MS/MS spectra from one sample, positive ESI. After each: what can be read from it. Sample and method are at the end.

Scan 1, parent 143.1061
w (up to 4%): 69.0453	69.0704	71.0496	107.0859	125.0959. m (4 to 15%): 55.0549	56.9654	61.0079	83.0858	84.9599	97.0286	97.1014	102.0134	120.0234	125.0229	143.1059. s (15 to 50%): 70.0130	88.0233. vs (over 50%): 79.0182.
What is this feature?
Likely formula C8H14O2 ([M+H]+, ion C8H15O2+). Much of the strong signal is not assigned to this ion. RT = 505 s

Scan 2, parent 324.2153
m (4 to 15%): 57.0704 [C4H9+]	86.0966	95.0855 [C7H11+]	105.0696 [C8H9+]	107.0857 [C8H11+]	145.1004 [C11H13+]	167.1056 [C10H15O2+]	185.0956	199.1483 [C15H19+]	201.1270	225.1272 [C16H17O+]	243.1730 [C17H23O+]	259.1687 [C17H23O2+]	262.1521	271.1307	289.1416	305.1742	307.1521. s (15 to 50%): 215.1429 [C15H19O+]	243.1375 [C16H19O2+]. vs (over 50%): 149.0227 [C8H5O3+]	261.1479 [C16H21O3+].
What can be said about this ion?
Likely formula C18H26O4 ([M+NH4]+, ion C18H30NO4+). RT = 505 s

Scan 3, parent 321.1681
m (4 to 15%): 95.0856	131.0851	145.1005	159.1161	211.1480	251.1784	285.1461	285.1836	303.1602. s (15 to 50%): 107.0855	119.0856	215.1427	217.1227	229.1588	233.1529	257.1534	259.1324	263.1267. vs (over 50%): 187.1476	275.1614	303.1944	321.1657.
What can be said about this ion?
Mass differences fit CH2O2 + H2O to 257.1534, C6H10O5 to 159.1161. Small ions: 159.1161 C12H15+, 145.1005 C11H13+, 131.0851 C10H11+, 119.0856 C9H11+, 107.0855 C8H11+, 95.0856 C7H11+. RT = 506 s

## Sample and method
Listed for the study as a whole: Bacteria, Fungi
MS platform: Q Exactive Plus
Preparation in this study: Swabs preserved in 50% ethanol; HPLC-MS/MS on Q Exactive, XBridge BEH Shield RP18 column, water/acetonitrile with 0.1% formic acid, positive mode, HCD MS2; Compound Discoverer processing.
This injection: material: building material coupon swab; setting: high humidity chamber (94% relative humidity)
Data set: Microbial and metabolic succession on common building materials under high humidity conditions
